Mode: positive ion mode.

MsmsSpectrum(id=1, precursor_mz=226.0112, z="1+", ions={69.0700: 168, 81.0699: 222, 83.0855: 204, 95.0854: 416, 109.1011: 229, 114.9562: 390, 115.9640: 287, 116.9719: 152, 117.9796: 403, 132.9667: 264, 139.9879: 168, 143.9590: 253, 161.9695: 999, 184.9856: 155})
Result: Reads as inorganic or metal-containing ion. Confidence 0.80. Retention time: 414 s.

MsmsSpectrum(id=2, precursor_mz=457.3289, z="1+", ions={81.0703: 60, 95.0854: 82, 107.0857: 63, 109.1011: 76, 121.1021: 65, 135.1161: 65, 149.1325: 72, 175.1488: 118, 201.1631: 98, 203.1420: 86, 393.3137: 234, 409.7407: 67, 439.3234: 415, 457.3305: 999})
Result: Composition C29H45O4+; not identified further. Confidence 0.92. Retention time: 418 s.
Peak formulas, by exact mass: 457.3305 C29H45O4+ (precursor); 393.3137 C28H41O+; 203.1420 C14H19O+; 201.1631 C15H21+; 175.1488 C13H19+; 149.1325 C11H17+; 135.1161 C10H15+; 121.1021 C9H13+; 109.1011 C8H13+; 107.0857 C8H11+; 95.0854 C7H11+; 81.0703 C6H9+

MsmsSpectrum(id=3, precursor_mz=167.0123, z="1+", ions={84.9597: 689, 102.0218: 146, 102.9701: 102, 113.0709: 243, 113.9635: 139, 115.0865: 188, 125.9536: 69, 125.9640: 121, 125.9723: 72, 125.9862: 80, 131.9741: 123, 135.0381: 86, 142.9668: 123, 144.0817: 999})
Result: Reads as inorganic or metal-containing ion. A better scan would help confirm this. Confidence 0.78. Retention time: 413 s.

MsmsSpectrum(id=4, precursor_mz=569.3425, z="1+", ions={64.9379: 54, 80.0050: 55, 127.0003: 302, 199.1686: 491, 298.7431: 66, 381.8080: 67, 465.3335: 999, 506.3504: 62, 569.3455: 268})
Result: Ion formula probably C32H50NaO7+. Confidence 0.71. Retention time: 409 s.
Peak formulas, by exact mass: 569.3455 C32H50NaO7+ (precursor); 465.3335 C29H46NaO3+; 199.1686 C12H23O2+; 127.0003 C3H4NaO4+

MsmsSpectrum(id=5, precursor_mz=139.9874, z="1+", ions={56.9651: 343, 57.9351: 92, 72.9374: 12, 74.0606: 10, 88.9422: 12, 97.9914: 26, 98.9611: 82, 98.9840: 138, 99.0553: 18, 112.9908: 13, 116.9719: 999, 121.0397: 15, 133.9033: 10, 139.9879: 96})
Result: Reads as inorganic or metal-containing ion. Confidence 0.80. Retention time: 412 s.

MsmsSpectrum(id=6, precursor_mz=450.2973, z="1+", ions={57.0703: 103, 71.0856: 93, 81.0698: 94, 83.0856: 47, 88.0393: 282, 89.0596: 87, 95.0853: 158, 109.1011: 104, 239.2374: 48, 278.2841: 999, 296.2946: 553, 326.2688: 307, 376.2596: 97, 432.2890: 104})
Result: Ion formula probably C22H45NO6P+. A better scan would help confirm this. Confidence 0.78. Retention time: 420 s.
Peak formulas, by exact mass: 376.2596 C19H39NO4P+; 326.2688 C19H36NO3+; 296.2946 C19H38NO+; 278.2841 C19H36N+; 239.2374 C16H31O+; 109.1011 C8H13+; 95.0853 C7H11+; 88.0393 C3H6NO2+; 83.0856 C6H11+; 81.0698 C6H9+; 71.0856 C5H11+; 57.0703 C4H9+

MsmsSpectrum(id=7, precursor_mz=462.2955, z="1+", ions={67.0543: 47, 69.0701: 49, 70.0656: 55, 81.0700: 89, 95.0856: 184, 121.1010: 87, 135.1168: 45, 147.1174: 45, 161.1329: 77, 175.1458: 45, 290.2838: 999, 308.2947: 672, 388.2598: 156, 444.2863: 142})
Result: Likely the lipid LPE O-18:3 (C23H44NO6P, [M+H]+). Confidence 0.81. Retention time: 413 s.
Peak formulas, by exact mass: 444.2863 C23H43NO5P+; 388.2598 C20H39NO4P+; 308.2947 C20H38NO+; 290.2838 C20H36N+; 161.1329 C12H17+; 147.1174 C11H15+; 135.1168 C10H15+; 121.1010 C9H13+; 95.0856 C7H11+; 81.0700 C6H9+; 70.0656 C4H8N+; 69.0701 C5H9+; 67.0543 C5H7+

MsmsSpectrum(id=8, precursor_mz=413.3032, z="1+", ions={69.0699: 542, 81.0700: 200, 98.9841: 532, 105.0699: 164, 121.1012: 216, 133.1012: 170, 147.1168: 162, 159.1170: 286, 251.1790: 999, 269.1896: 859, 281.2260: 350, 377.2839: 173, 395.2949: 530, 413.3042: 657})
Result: Ion formula probably C27H41O3+. A better scan would help confirm this. Confidence 0.86. Retention time: 418 s.
Chance of each structure for C27H42O4 [M+H-H2O]+: CC(CCC=C(CO)C(=O)O)C1CCC2C3CC=C4CC(O)CCC4(C)C3CCC12C (0.27); CC(C(=O)O)C(=O)CCC(C)C1CCC2C3CC=C4CC(O)CCC4(C)C3CCC12C (in silico) (0.03); not listed (0.70)
Peak formulas, by exact mass: 413.3042 C27H41O3+ (precursor); 395.2949 C27H39O2+; 377.2839 C27H37O+; 281.2260 C21H29+; 269.1896 C19H25O+; 251.1790 C19H23+; 159.1170 C12H15+; 147.1168 C11H15+; 133.1012 C10H13+; 121.1012 C9H13+; 105.0699 C8H9+; 81.0700 C6H9+; 69.0699 C5H9+

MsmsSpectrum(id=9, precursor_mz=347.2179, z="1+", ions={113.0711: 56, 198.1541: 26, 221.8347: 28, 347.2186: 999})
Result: Composition C19H32NaO4+; not identified further. Another ion of the same compound would help confirm this. Retention time: 411 s.

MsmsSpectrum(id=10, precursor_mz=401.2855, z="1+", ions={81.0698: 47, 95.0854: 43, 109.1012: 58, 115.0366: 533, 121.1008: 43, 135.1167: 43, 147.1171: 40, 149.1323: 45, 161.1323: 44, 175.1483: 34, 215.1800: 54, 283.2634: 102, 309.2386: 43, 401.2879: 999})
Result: Ion formula probably C20H42NaO6+. Confidence 0.54. Retention time: 411 s.
Peak formulas, by exact mass: 401.2879 C20H42NaO6+ (precursor); 283.2634 C18H35O2+; 215.1800 C16H23+; 175.1483 C13H19+; 161.1323 C12H17+; 149.1323 C11H17+; 147.1171 C11H15+; 135.1167 C10H15+; 121.1008 C9H13+; 115.0366 C3H8NaO3+; 109.1012 C8H13+; 95.0854 C7H11+; 81.0698 C6H9+

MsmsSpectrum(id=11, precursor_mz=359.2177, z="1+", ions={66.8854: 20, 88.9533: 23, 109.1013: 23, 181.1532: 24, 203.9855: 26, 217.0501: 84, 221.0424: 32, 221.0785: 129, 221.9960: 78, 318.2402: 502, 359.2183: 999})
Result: Ion formula probably C20H32NaO4+. Retention time: 421 s.

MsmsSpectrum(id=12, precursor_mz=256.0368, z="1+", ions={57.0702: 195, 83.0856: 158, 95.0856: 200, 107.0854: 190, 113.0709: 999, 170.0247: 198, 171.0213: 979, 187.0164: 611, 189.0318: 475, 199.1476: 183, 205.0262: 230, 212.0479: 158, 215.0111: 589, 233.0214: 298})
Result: Losses from the precursor: CO2 to 212.0479. Low-mass fragments fit 113.0709 C5H9N2O+, 107.0854 C8H11+. Retention time: 412 s.

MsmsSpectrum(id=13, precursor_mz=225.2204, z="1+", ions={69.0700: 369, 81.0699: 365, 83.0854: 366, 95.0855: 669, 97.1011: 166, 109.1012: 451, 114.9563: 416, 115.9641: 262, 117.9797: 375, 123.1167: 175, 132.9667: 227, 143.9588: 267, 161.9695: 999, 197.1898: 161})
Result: Likely formula C15H28O ([M+H]+, ion C15H29O+). Much of the strong signal is not assigned to this ion. Retention time: 414 s.

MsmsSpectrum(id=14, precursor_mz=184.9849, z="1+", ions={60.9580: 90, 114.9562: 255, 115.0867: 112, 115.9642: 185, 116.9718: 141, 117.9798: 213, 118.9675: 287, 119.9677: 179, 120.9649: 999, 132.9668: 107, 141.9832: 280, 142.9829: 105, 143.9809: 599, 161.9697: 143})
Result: Reads as inorganic or metal-containing ion. Confidence 0.80. Retention time: 412 s.

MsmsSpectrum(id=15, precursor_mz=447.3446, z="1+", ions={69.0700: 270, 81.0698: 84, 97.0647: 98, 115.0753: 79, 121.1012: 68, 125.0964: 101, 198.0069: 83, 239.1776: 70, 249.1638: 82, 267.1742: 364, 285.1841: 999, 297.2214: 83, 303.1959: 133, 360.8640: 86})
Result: Ion formula probably C28H47O4+. Much of the strong signal is not assigned to this ion. Retention time: 420 s.

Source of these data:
Organism: Gorilla gorilla
Mass spectrometer: Q Exactive
Sample: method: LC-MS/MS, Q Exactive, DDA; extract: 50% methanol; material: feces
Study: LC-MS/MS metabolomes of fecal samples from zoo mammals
Tags: Feces
